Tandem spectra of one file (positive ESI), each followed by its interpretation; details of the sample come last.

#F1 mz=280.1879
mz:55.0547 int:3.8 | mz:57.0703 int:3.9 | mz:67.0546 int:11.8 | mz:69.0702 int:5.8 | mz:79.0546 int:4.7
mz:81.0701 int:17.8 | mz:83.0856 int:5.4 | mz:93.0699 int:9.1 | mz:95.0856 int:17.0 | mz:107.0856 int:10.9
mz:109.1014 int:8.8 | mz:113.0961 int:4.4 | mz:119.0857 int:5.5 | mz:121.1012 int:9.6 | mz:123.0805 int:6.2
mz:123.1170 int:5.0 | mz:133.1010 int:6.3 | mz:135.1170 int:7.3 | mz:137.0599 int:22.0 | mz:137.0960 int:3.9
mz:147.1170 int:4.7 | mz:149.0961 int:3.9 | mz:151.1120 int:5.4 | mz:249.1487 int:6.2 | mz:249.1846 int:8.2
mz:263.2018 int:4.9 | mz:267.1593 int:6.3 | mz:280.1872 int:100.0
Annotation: Tentative composition C14H27NNaO3+. This ion alone may not settle the call. Confidence 0.87. RT 216 s.
Peak assignments: m/z 280.1872 C14H27NNaO3+ (precursor) | m/z 151.1120 C10H15O+ | m/z 149.0961 C10H13O+ | m/z 147.1170 C11H15+ | m/z 137.0960 C9H13O+ | m/z 137.0599 C8H9O2+ | m/z 135.1170 C10H15+ | m/z 133.1010 C10H13+ | m/z 123.1170 C9H15+ | m/z 123.0805 C8H11O+ | m/z 121.1012 C9H13+ | m/z 119.0857 C9H11+ | m/z 113.0961 C7H13O+ | m/z 109.1014 C8H13+ | m/z 107.0856 C8H11+ | m/z 95.0856 C7H11+ | m/z 93.0699 C7H9+ | m/z 83.0856 C6H11+ | m/z 81.0701 C6H9+ | m/z 79.0546 C6H7+ | m/z 69.0702 C5H9+ | m/z 67.0546 C5H7+ | m/z 57.0703 C4H9+ | m/z 55.0547 C4H7+

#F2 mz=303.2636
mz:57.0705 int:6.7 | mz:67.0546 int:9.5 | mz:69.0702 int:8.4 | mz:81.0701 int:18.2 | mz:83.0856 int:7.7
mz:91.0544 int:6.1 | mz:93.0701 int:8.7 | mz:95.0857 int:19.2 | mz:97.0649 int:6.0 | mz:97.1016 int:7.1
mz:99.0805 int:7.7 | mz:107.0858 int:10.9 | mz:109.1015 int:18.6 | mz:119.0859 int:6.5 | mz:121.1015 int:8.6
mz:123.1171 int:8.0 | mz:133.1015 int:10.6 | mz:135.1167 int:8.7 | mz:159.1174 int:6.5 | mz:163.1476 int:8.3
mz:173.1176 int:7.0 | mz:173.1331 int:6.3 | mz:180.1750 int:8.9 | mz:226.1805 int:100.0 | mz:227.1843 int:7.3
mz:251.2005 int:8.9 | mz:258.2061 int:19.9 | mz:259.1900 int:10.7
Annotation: Tentative composition C16H35N2O3+. Confidence 0.54. RT 216 s.
Peak assignments: m/z 258.2061 C14H28NO3+ | m/z 226.1805 C13H24NO2+ | m/z 173.1176 C9H17O3+ | m/z 163.1476 C12H19+ | m/z 159.1174 C12H15+ | m/z 135.1167 C10H15+ | m/z 133.1015 C10H13+ | m/z 123.1171 C9H15+ | m/z 121.1015 C9H13+ | m/z 119.0859 C9H11+ | m/z 109.1015 C8H13+ | m/z 107.0858 C8H11+ | m/z 99.0805 C6H11O+ | m/z 97.1016 C7H13+ | m/z 97.0649 C6H9O+ | m/z 95.0857 C7H11+ | m/z 93.0701 C7H9+ | m/z 91.0544 C7H7+ | m/z 83.0856 C6H11+ | m/z 81.0701 C6H9+ | m/z 69.0702 C5H9+ | m/z 67.0546 C5H7+ | m/z 57.0705 C4H9+
Structure candidates for C16H31NO3 [M+NH4]+, most likely first: Gly-C14:0, CCCCCCCCCCCCCC(=O)NCC(=O)O 0.09 | CC(C)NC(=O)CCCCCCCCCCCC(=O)O (in silico) 0.03 | something else 0.88

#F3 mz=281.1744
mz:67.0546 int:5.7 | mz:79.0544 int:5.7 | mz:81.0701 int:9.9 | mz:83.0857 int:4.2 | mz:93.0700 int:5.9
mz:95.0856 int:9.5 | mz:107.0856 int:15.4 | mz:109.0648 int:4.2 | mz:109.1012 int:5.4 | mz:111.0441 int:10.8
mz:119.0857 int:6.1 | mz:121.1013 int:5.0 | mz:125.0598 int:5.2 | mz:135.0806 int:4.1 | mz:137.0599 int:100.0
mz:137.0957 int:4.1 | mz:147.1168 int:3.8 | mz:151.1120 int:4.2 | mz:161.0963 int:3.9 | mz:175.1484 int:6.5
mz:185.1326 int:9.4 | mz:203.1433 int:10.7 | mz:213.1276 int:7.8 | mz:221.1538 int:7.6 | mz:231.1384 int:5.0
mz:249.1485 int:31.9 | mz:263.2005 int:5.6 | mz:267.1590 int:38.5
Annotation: Likely formula C16H24O4 ([M+H]+, ion C16H25O4+). Confidence 0.85. RT 218 s.
Peak assignments: m/z 267.1590 C15H23O4+ | m/z 249.1485 C15H21O3+ | m/z 231.1384 C15H19O2+ | m/z 221.1538 C14H21O2+ | m/z 213.1276 C15H17O+ | m/z 203.1433 C14H19O+ | m/z 185.1326 C14H17+ | m/z 175.1484 C13H19+ | m/z 151.1120 C10H15O+ | m/z 137.0957 C9H13O+ | m/z 137.0599 C8H9O2+ | m/z 135.0806 C9H11O+ | m/z 125.0598 C7H9O2+ | m/z 121.1013 C9H13+ | m/z 119.0857 C9H11+ | m/z 111.0441 C6H7O2+ | m/z 109.1012 C8H13+ | m/z 109.0648 C7H9O+ | m/z 107.0856 C8H11+ | m/z 95.0856 C7H11+ | m/z 93.0700 C7H9+ | m/z 83.0857 C6H11+ | m/z 81.0701 C6H9+ | m/z 79.0544 C6H7+ | m/z 67.0546 C5H7+

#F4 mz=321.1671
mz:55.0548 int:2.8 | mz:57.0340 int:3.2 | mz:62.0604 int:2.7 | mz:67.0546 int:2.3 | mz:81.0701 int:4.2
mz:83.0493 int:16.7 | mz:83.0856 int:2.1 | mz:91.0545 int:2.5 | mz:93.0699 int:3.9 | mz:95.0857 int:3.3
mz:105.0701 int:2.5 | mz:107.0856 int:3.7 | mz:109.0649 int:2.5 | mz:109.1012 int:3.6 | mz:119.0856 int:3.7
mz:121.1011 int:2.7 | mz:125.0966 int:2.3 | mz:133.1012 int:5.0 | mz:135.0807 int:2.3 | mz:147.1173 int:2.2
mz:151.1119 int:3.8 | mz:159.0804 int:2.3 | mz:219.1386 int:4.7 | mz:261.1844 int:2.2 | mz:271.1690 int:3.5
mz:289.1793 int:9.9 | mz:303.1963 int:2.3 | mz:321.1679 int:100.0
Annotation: Likely formula C16H26O5 ([M+Na]+, ion C16H26NaO5+). A better scan would help confirm this. Confidence 0.84. RT 218 s.
Peak assignments: m/z 321.1679 C16H26NaO5+ (precursor) | m/z 219.1386 C14H19O2+ | m/z 159.0804 C11H11O+ | m/z 151.1119 C10H15O+ | m/z 147.1173 C11H15+ | m/z 135.0807 C9H11O+ | m/z 133.1012 C10H13+ | m/z 125.0966 C8H13O+ | m/z 121.1011 C9H13+ | m/z 119.0856 C9H11+ | m/z 109.1012 C8H13+ | m/z 109.0649 C7H9O+ | m/z 107.0856 C8H11+ | m/z 105.0701 C8H9+ | m/z 95.0857 C7H11+ | m/z 93.0699 C7H9+ | m/z 91.0545 C7H7+ | m/z 83.0856 C6H11+ | m/z 83.0493 C5H7O+ | m/z 81.0701 C6H9+ | m/z 67.0546 C5H7+ | m/z 57.0340 C3H5O+ | m/z 55.0548 C4H7+
Structure candidates for C16H26O5 [M+Na]+, most likely first: CC1CCC2C(C)C(O)OC3OC4(C)CCC1C32COO4 0.08 | Artemether, COC1OC2OC3(C)CCC4C(C)CCC(C1C)C24OO3 0.05 | something else 0.87

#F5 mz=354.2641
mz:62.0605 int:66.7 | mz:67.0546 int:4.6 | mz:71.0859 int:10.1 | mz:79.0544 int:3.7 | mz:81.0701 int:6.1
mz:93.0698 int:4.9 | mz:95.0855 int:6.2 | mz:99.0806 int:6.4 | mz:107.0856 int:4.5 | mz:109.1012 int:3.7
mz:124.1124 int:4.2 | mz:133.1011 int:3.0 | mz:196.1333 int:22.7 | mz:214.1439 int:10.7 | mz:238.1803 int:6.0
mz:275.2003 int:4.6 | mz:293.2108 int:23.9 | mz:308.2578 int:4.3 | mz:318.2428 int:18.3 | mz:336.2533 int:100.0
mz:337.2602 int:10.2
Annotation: Tentatively the lipid NAE 18:3;O2 (C20H35NO4, [M+H]+). Confidence 0.79. RT 218 s.
Peak assignments: m/z 337.2602 C20H35NO3+• | m/z 336.2533 C20H34NO3+ | m/z 318.2428 C20H32NO2+ | m/z 308.2578 C19H34NO2+ | m/z 293.2108 C18H29O3+ | m/z 275.2003 C18H27O2+ | m/z 238.1803 C14H24NO2+ | m/z 214.1439 C11H20NO3+ | m/z 196.1333 C11H18NO2+ | m/z 124.1124 C8H14N+ | m/z 107.0856 C8H11+ | m/z 99.0806 C6H11O+ | m/z 95.0855 C7H11+ | m/z 93.0698 C7H9+ | m/z 81.0701 C6H9+ | m/z 71.0859 C5H11+ | m/z 67.0546 C5H7+ | m/z 62.0605 C2H8NO+

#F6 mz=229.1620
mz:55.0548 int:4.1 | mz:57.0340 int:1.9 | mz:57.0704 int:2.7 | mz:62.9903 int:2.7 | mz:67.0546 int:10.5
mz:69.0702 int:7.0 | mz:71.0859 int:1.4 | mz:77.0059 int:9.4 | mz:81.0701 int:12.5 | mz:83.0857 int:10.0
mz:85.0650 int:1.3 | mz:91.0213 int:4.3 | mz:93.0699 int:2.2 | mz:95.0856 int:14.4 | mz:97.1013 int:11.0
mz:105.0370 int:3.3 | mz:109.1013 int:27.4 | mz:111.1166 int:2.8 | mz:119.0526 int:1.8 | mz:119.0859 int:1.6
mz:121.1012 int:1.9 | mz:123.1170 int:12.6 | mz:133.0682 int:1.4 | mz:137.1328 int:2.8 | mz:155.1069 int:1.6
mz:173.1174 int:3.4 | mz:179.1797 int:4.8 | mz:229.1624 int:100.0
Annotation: Likely formula C13H24OS ([M+H]+, ion C13H25OS+). Confidence 0.88. RT 219 s.
Peak assignments: m/z 229.1624 C13H25OS+ (precursor) | m/z 179.1797 C13H23+ | m/z 137.1328 C10H17+ | m/z 133.0682 C6H13OS+ | m/z 123.1170 C9H15+ | m/z 121.1012 C9H13+ | m/z 119.0859 C9H11+ | m/z 119.0526 C5H11OS+ | m/z 111.1166 C8H15+ | m/z 109.1013 C8H13+ | m/z 105.0370 C4H9OS+ | m/z 97.1013 C7H13+ | m/z 95.0856 C7H11+ | m/z 93.0699 C7H9+ | m/z 91.0213 C3H7OS+ | m/z 85.0650 C5H9O+ | m/z 83.0857 C6H11+ | m/z 81.0701 C6H9+ | m/z 77.0059 C2H5OS+ | m/z 71.0859 C5H11+ | m/z 69.0702 C5H9+ | m/z 67.0546 C5H7+ | m/z 62.9903 CH3OS+ | m/z 57.0704 C4H9+ | m/z 57.0340 C3H5O+ | m/z 55.0548 C4H7+

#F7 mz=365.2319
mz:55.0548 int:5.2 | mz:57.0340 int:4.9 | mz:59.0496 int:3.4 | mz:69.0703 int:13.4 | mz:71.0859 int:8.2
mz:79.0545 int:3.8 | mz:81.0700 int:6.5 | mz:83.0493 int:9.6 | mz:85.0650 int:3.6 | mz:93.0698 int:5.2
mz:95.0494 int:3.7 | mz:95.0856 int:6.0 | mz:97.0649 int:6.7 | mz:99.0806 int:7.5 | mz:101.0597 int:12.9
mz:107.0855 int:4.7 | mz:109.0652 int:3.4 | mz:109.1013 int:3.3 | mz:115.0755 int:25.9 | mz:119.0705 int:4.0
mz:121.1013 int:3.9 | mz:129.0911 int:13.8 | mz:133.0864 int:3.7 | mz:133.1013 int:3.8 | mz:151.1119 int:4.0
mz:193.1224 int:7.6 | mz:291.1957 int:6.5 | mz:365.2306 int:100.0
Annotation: The ion is C21H33O5+. A better scan would help confirm this. Confidence 0.94. RT 219 s.
Peak assignments: m/z 365.2306 C21H33O5+ (precursor) | m/z 291.1957 C18H27O3+ | m/z 193.1224 C12H17O2+ | m/z 151.1119 C10H15O+ | m/z 133.1013 C10H13+ | m/z 129.0911 C7H13O2+ | m/z 121.1013 C9H13+ | m/z 119.0705 C5H11O3+ | m/z 115.0755 C6H11O2+ | m/z 109.1013 C8H13+ | m/z 109.0652 C7H9O+ | m/z 107.0855 C8H11+ | m/z 101.0597 C5H9O2+ | m/z 99.0806 C6H11O+ | m/z 97.0649 C6H9O+ | m/z 95.0856 C7H11+ | m/z 95.0494 C6H7O+ | m/z 93.0698 C7H9+ | m/z 85.0650 C5H9O+ | m/z 83.0493 C5H7O+ | m/z 81.0700 C6H9+ | m/z 79.0545 C6H7+ | m/z 71.0859 C5H11+ | m/z 69.0703 C5H9+ | m/z 59.0496 C3H7O+ | m/z 57.0340 C3H5O+ | m/z 55.0548 C4H7+

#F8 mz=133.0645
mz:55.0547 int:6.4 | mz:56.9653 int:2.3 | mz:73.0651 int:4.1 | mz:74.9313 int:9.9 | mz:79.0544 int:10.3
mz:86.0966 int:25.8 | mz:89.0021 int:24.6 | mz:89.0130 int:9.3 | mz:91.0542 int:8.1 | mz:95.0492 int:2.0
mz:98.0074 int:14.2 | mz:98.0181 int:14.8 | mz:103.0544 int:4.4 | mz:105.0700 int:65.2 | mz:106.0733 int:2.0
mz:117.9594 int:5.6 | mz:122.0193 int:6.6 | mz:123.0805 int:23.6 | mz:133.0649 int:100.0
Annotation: Losses from the precursor: CO to 105.0700, C2H2O to 91.0542. Small ions: 105.0700 C8H9+, 103.0544 C8H7+, 91.0542 C7H7+, 86.0966 C5H12N+, 79.0544 C6H7+, 55.0547 C4H7+. No formula scored well. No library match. RT 219 s.

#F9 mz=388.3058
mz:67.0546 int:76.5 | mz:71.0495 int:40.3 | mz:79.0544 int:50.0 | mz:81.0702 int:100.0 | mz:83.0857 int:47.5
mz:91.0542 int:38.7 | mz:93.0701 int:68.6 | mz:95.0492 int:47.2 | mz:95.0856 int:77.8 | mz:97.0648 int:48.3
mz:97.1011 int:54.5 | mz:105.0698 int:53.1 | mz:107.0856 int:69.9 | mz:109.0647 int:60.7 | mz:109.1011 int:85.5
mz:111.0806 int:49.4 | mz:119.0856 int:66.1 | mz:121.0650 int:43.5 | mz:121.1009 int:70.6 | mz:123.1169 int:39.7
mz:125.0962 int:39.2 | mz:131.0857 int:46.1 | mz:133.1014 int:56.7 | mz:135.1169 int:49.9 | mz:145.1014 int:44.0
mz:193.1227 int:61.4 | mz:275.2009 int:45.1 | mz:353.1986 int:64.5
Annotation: Tentative composition C21H42NO5+. Confidence 0.61. RT 220 s.
Peak assignments: m/z 275.2009 C18H27O2+ | m/z 193.1227 C12H17O2+ | m/z 145.1014 C11H13+ | m/z 135.1169 C10H15+ | m/z 133.1014 C10H13+ | m/z 131.0857 C10H11+ | m/z 125.0962 C8H13O+ | m/z 123.1169 C9H15+ | m/z 121.1009 C9H13+ | m/z 121.0650 C8H9O+ | m/z 119.0856 C9H11+ | m/z 111.0806 C7H11O+ | m/z 109.1011 C8H13+ | m/z 109.0647 C7H9O+ | m/z 107.0856 C8H11+ | m/z 105.0698 C8H9+ | m/z 97.1011 C7H13+ | m/z 97.0648 C6H9O+ | m/z 95.0856 C7H11+ | m/z 95.0492 C6H7O+ | m/z 93.0701 C7H9+ | m/z 91.0542 C7H7+ | m/z 83.0857 C6H11+ | m/z 81.0702 C6H9+ | m/z 79.0544 C6H7+ | m/z 71.0495 C4H7O+ | m/z 67.0546 C5H7+

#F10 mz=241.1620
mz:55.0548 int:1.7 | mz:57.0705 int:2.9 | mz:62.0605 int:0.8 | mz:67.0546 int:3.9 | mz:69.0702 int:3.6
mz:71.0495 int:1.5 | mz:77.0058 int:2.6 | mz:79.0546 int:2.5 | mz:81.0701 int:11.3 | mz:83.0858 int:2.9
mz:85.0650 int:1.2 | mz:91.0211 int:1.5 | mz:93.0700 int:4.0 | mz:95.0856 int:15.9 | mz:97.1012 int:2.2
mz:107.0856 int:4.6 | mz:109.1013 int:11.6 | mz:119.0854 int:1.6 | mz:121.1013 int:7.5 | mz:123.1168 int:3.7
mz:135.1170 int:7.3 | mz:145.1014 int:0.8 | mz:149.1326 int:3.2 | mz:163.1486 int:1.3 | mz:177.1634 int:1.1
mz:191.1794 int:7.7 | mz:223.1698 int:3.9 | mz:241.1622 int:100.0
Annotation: Likely formula C14H24OS ([M+H]+, ion C14H25OS+). Confidence 0.86. RT 220 s.
Peak assignments: m/z 241.1622 C14H25OS+ (precursor) | m/z 191.1794 C14H23+ | m/z 177.1634 C13H21+ | m/z 163.1486 C12H19+ | m/z 149.1326 C11H17+ | m/z 145.1014 C11H13+ | m/z 135.1170 C10H15+ | m/z 123.1168 C9H15+ | m/z 121.1013 C9H13+ | m/z 119.0854 C9H11+ | m/z 109.1013 C8H13+ | m/z 107.0856 C8H11+ | m/z 97.1012 C7H13+ | m/z 95.0856 C7H11+ | m/z 93.0700 C7H9+ | m/z 91.0211 C3H7OS+ | m/z 85.0650 C5H9O+ | m/z 83.0858 C6H11+ | m/z 81.0701 C6H9+ | m/z 79.0546 C6H7+ | m/z 77.0058 C2H5OS+ | m/z 71.0495 C4H7O+ | m/z 69.0702 C5H9+ | m/z 67.0546 C5H7+ | m/z 57.0705 C4H9+ | m/z 55.0548 C4H7+

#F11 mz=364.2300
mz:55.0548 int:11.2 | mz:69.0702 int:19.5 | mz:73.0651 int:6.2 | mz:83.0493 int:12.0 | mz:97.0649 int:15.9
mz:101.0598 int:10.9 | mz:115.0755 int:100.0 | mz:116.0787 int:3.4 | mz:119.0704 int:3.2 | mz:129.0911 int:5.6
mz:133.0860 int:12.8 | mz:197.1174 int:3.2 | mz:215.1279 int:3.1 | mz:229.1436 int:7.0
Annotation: Small ions: 69.0702 C5H9+, 55.0548 C4H7+. Tentative formulas, best first: C21H34NO2S+ 0.14. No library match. RT 220 s.

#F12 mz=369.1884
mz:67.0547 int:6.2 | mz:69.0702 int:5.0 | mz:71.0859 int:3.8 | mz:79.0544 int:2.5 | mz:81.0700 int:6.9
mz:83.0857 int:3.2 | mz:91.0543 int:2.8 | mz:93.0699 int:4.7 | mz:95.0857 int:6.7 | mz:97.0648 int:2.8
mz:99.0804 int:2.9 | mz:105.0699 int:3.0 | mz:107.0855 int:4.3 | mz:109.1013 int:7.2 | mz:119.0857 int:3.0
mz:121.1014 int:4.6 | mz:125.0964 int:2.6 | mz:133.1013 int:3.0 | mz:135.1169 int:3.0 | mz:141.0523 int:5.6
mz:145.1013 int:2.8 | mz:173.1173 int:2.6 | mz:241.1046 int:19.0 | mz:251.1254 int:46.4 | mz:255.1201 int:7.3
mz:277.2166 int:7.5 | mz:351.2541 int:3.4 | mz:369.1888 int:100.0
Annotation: Likely formula C17H30O7 ([M+Na]+, ion C17H30NaO7+). A better scan would help confirm this. Confidence 0.88. RT 221 s.
Peak assignments: m/z 369.1888 C17H30NaO7+ (precursor) | m/z 255.1201 C11H20NaO5+ | m/z 251.1254 C12H20NaO4+ | m/z 241.1046 C10H18NaO5+ | m/z 173.1173 C9H17O3+ | m/z 145.1013 C11H13+ | m/z 141.0523 C5H10NaO3+ | m/z 135.1169 C10H15+ | m/z 133.1013 C10H13+ | m/z 125.0964 C8H13O+ | m/z 121.1014 C9H13+ | m/z 119.0857 C9H11+ | m/z 109.1013 C8H13+ | m/z 107.0855 C8H11+ | m/z 105.0699 C8H9+ | m/z 99.0804 C6H11O+ | m/z 97.0648 C6H9O+ | m/z 95.0857 C7H11+ | m/z 93.0699 C7H9+ | m/z 91.0543 C7H7+ | m/z 83.0857 C6H11+ | m/z 81.0700 C6H9+ | m/z 79.0544 C6H7+ | m/z 71.0859 C5H11+ | m/z 69.0702 C5H9+ | m/z 67.0547 C5H7+

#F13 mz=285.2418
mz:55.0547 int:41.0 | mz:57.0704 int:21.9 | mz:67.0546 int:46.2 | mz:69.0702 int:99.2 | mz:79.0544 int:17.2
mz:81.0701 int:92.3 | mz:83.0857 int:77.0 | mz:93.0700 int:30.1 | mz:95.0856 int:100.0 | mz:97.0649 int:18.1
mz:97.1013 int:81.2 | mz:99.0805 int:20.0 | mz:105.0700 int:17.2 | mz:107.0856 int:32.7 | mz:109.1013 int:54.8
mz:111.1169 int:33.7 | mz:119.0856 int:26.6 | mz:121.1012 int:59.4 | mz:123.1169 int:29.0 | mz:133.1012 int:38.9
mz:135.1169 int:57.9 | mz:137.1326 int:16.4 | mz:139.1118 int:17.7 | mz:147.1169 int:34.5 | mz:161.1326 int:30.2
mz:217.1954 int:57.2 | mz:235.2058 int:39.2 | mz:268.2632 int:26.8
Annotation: The ion is C17H33O3+. Confidence 1.00. RT 222 s.
Peak assignments: m/z 235.2058 C16H27O+ | m/z 217.1954 C16H25+ | m/z 147.1169 C11H15+ | m/z 139.1118 C9H15O+ | m/z 137.1326 C10H17+ | m/z 135.1169 C10H15+ | m/z 133.1012 C10H13+ | m/z 123.1169 C9H15+ | m/z 121.1012 C9H13+ | m/z 119.0856 C9H11+ | m/z 111.1169 C8H15+ | m/z 109.1013 C8H13+ | m/z 107.0856 C8H11+ | m/z 105.0700 C8H9+ | m/z 99.0805 C6H11O+ | m/z 97.1013 C7H13+ | m/z 97.0649 C6H9O+ | m/z 95.0856 C7H11+ | m/z 93.0700 C7H9+ | m/z 83.0857 C6H11+ | m/z 81.0701 C6H9+ | m/z 79.0544 C6H7+ | m/z 69.0702 C5H9+ | m/z 67.0546 C5H7+ | m/z 57.0704 C4H9+ | m/z 55.0547 C4H7+

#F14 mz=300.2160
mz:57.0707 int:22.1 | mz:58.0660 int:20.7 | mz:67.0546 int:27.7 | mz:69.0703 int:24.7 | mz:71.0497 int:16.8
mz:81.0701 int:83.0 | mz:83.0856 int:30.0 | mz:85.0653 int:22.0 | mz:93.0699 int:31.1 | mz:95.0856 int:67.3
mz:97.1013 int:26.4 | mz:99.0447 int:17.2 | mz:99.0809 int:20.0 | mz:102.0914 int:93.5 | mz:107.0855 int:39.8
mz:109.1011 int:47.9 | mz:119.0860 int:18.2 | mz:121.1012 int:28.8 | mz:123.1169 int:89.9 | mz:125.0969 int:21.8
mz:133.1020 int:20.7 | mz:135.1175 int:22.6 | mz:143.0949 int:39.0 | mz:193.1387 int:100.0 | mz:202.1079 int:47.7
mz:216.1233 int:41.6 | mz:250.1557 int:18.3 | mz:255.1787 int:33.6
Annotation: Tentative composition C16H30NO4+. A better scan would help confirm this. Confidence 0.72. RT 223 s.
Peak assignments: m/z 250.1557 C15H22O3+• | m/z 216.1233 C10H18NO4+ | m/z 202.1079 C9H16NO4+ | m/z 135.1175 C10H15+ | m/z 133.1020 C10H13+ | m/z 125.0969 C8H13O+ | m/z 123.1169 C9H15+ | m/z 121.1012 C9H13+ | m/z 119.0860 C9H11+ | m/z 109.1011 C8H13+ | m/z 107.0855 C8H11+ | m/z 102.0914 C5H12NO+ | m/z 99.0809 C6H11O+ | m/z 99.0447 C5H7O2+ | m/z 97.1013 C7H13+ | m/z 95.0856 C7H11+ | m/z 93.0699 C7H9+ | m/z 85.0653 C5H9O+ | m/z 83.0856 C6H11+ | m/z 81.0701 C6H9+ | m/z 71.0497 C4H7O+ | m/z 69.0703 C5H9+ | m/z 67.0546 C5H7+ | m/z 58.0660 C3H8N+ | m/z 57.0707 C4H9+

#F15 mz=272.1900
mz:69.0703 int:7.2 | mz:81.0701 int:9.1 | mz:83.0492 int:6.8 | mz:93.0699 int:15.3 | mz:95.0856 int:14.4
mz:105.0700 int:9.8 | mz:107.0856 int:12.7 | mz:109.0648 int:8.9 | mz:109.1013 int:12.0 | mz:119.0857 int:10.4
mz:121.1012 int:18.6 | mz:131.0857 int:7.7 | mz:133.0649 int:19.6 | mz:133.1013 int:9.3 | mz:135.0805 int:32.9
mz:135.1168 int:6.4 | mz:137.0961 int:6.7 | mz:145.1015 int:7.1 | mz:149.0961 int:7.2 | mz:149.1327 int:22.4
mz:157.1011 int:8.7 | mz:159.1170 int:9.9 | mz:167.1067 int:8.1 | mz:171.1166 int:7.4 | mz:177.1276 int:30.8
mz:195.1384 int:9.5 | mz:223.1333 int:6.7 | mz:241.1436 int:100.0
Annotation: Small ions: 149.1327 C11H17+, 135.1168 C10H15+, 121.1012 C9H13+, 109.1013 C8H13+, 107.0856 C8H11+, 95.0856 C7H11+, 93.0699 C7H9+, 81.0701 C6H9+, 69.0703 C5H9+. No formula scored well. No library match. RT 223 s.

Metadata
Source given for the study: environmental samples
Mass spectrometer: Q Exactive
Preparation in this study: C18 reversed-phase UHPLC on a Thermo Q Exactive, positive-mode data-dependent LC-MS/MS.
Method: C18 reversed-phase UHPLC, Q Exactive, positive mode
Study: EMP 500 Metabolomics
